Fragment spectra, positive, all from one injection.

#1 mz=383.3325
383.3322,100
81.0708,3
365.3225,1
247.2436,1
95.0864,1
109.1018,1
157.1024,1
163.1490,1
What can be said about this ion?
Tentatively 3,5-cholestadien-7-one, CC(C)CCCC(C)C1CCC2C3C(=O)C=C4C=CCCC4(C)C3CCC12C (C27H42O, [M+H]+). Class: Steroids and steroid derivatives. Estimated probability 0.51. Retention time: 12.1 min. Energy setting: 25.
Peak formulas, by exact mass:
- m/z 81.0708 C6H9+
- m/z 95.0864 C7H11+
- m/z 109.1018 C8H13+
- m/z 157.1024 C12H13+
- m/z 163.1490 C12H19+
- m/z 247.2436 C18H31+
- m/z 365.3225 C27H41+ loss of H2O
- m/z 383.3322 C27H43O+ precursor
Chance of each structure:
- 0.51 3,5-cholestadien-7-one, CC(C)CCCC(C)C1CCC2C3C(=O)C=C4C=CCCC4(C)C3CCC12C as [M+H]+
- 0.13 CC(C)CCCC(C)C1CCC2C3=CC=C4CC(=O)CCC4(C)C3CCC21C as [M+H]+
- 0.04 7-Oxocholesterol, CC(C)CCCC(C)C1CCC2C3C(=O)C=C4CC(O)CCC4(C)C3CCC12C as [M+H-H2O]+
- 0.04 CC(C)CCCC(C)C1CCC2C3C(C=O)=C4C=CCCC4(C)C3CCC12C as [M+H]+
- 0.28 other

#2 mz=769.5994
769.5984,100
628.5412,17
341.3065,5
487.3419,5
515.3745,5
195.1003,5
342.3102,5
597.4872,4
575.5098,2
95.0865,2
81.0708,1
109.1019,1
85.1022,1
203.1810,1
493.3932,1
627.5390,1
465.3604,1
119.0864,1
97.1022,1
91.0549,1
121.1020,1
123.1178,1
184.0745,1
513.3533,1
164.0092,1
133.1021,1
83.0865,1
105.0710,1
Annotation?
Best ion formula, uncertain: C46H82NaO7+. A better scan would help confirm this. Retention time: 12.1 min. Energy setting: 25.

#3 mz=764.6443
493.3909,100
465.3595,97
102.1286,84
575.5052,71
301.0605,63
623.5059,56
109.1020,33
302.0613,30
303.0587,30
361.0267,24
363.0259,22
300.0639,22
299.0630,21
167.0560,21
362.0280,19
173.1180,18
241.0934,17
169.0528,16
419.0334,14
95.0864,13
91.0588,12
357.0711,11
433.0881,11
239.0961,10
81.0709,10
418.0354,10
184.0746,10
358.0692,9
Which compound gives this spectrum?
Best ion formula, uncertain: C46H86NO7+. Retention time: 12.1 min. Energy setting: 25.

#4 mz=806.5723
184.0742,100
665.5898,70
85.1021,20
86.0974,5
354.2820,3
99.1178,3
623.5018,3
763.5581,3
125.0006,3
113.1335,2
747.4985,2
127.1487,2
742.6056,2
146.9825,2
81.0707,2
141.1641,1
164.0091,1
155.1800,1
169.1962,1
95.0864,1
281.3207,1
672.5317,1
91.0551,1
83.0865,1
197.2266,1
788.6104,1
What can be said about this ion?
Likely formula C46H80NO8P ([M+H]+, ion C46H81NO8P+). Class: Glycerophospholipids. A better scan would help confirm this. Estimated probability 0.87. The spectrum may be mixed. Retention time: 12.1 min. Energy setting: 25.
Peak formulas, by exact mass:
- m/z 85.1021 C6H13+
- m/z 86.0974 C5H12N+
- m/z 184.0742 C5H15NO4P+
- m/z 665.5898 C45H77O3+

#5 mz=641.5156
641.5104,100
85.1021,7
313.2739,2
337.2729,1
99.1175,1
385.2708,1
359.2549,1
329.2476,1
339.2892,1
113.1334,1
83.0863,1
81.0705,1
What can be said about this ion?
By mass alone: 113.1334 C8H17+, 99.1175 C7H15+, 85.1021 C6H13+, 83.0863 C6H11+, 81.0705 C6H9+. Retention time: 12.2 min. Energy setting: 25.

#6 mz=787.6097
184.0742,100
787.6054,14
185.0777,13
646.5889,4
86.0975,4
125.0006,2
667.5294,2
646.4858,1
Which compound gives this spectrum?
Composition C44H85NO8P+; not identified further. The selected precursor is its M+1 isotope peak. Estimated probability 0.98. Retention time: 12.2 min. Energy setting: 25.

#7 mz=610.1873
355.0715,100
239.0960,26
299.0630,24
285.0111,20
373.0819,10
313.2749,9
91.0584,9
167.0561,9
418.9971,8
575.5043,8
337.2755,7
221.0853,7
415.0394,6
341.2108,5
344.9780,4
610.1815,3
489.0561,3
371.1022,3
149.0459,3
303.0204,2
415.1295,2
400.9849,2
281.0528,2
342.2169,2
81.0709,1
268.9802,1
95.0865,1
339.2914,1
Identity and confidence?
Reads as siloxane background ion. Estimated probability 0.95. Retention time: 12.2 min. Energy setting: 25.

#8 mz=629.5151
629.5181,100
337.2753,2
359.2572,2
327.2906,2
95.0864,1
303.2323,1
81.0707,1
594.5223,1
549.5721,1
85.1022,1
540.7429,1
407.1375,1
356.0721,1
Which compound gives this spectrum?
Best ion formula, uncertain: C38H70NaO5+. Retention time: 12.2 min. Energy setting: 25.
Peak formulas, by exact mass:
- m/z 81.0707 C6H9+
- m/z 85.1022 C6H13+
- m/z 95.0864 C7H11+
- m/z 303.2323 C18H32NaO2+
- m/z 359.2572 C21H36NaO3+
- m/z 629.5181 C38H70NaO5+ precursor

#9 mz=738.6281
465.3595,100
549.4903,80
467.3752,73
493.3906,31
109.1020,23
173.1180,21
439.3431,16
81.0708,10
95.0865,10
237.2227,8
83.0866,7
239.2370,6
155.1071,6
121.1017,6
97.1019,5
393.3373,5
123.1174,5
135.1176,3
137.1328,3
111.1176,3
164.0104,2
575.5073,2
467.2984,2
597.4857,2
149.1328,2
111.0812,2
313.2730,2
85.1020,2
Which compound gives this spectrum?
[M+NH4]+ of C44H80O7; a weak lead is CCCCCC=CCC=CCCCCCCCC(=O)OCC(CO)COC(=O)CCCC(=O)OC(CCCCCCCC)CCCCCCCC or something close to it. Estimated probability 0.52. Retention time: 12.2 min. Energy setting: 25.
Peak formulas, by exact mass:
- m/z 81.0708 C6H9+
- m/z 83.0866 C6H11+
- m/z 95.0865 C7H11+
- m/z 97.1019 C7H13+
- m/z 109.1020 C8H13+
- m/z 121.1017 C9H13+
- m/z 123.1174 C9H15+
- m/z 155.1071 C9H15O2+
- m/z 173.1180 C9H17O3+
- m/z 237.2227 C16H29O+
- m/z 465.3595 C28H49O5+
- m/z 467.3752 C28H51O5+
- m/z 549.4903 C35H65O4+

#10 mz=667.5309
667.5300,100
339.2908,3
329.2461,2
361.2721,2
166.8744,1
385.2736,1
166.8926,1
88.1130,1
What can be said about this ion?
Composition C41H72NaO5+; not identified further. A better scan would help confirm this. Retention time: 12.2 min. Energy setting: 25.

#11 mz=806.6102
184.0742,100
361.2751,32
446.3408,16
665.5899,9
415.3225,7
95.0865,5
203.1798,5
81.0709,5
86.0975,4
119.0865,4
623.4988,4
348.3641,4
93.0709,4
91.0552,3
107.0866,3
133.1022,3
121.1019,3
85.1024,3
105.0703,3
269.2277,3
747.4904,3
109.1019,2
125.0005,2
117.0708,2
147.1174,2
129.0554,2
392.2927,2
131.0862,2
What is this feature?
Best ion formula, uncertain: C47H85NO7P+. Class: Glycerophospholipids. Estimated probability 0.89. Retention time: 12.2 min. Energy setting: 25.
Peak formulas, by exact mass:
- m/z 81.0709 C6H9+
- m/z 86.0975 C5H12N+
- m/z 95.0865 C7H11+
- m/z 184.0742 C5H15NO4P+
- m/z 415.3225 C27H43O3+

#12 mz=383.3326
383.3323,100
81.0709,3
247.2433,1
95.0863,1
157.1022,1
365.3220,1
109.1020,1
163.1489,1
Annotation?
Tentatively 3,5-cholestadien-7-one, CC(C)CCCC(C)C1CCC2C3C(=O)C=C4C=CCCC4(C)C3CCC12C (C27H42O, [M+H]+). Class: Steroids and steroid derivatives. Estimated probability 0.51. Retention time: 12.2 min. Energy setting: 25.
Peak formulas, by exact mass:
- m/z 81.0709 C6H9+
- m/z 95.0863 C7H11+
- m/z 109.1020 C8H13+
- m/z 157.1022 C12H13+
- m/z 163.1489 C12H19+
- m/z 247.2433 C18H31+
- m/z 365.3220 C27H41+ loss of H2O
- m/z 383.3323 C27H43O+ precursor
Chance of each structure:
- 0.51 3,5-cholestadien-7-one, CC(C)CCCC(C)C1CCC2C3C(=O)C=C4C=CCCC4(C)C3CCC12C as [M+H]+
- 0.13 CC(C)CCCC(C)C1CCC2C3=CC=C4CC(=O)CCC4(C)C3CCC21C as [M+H]+
- 0.04 7-Oxocholesterol, CC(C)CCCC(C)C1CCC2C3C(=O)C=C4CC(O)CCC4(C)C3CCC12C as [M+H-H2O]+
- 0.04 CC(C)CCCC(C)C1CCC2C3C(C=O)=C4C=CCCC4(C)C3CCC12C as [M+H]+
- 0.28 other

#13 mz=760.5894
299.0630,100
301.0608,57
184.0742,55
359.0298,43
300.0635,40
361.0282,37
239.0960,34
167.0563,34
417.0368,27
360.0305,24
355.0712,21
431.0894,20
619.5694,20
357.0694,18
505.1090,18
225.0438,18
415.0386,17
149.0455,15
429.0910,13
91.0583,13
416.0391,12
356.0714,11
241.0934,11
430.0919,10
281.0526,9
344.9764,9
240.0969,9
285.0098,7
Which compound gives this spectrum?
Best ion formula, uncertain: C42H83NO8P+. The spectrum may be mixed. Retention time: 12.3 min. Energy setting: 25.

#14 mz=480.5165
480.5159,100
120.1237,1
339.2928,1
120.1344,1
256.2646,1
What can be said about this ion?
Composition C32H66NO+; not identified further. A better scan would help confirm this. Retention time: 12.3 min. Energy setting: 25.

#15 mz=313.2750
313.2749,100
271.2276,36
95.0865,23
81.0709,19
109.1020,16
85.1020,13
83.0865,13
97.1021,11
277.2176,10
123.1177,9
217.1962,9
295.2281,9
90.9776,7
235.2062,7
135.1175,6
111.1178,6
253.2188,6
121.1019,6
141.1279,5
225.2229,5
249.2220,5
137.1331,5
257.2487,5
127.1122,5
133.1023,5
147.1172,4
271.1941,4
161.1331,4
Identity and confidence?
Composition C19H37O3+; not identified further. Estimated probability 0.99. Retention time: 12.3 min. Energy setting: 25.
Peak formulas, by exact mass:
- m/z 81.0709 C6H9+
- m/z 83.0865 C6H11+
- m/z 85.1020 C6H13+
- m/z 95.0865 C7H11+
- m/z 97.1021 C7H13+
- m/z 109.1020 C8H13+
- m/z 111.1178 C8H15+
- m/z 121.1019 C9H13+
- m/z 123.1177 C9H15+
- m/z 127.1122 C8H15O+
- m/z 133.1023 C10H13+
- m/z 135.1175 C10H15+
- m/z 137.1331 C10H17+
- m/z 141.1279 C9H17O+
- m/z 147.1172 C11H15+
- m/z 161.1331 C12H17+
- m/z 217.1962 C16H25+ loss of C3H12O3
- m/z 225.2229 C15H29O+ loss of C4H8O2
- m/z 253.2188 C16H29O2+ loss of C3H8O
- m/z 257.2487 C16H33O2+ loss of C3H4O
- m/z 313.2749 C19H37O3+ precursor

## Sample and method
Mass spectrometer: Thermo Q Exactive Plus Orbitrap
This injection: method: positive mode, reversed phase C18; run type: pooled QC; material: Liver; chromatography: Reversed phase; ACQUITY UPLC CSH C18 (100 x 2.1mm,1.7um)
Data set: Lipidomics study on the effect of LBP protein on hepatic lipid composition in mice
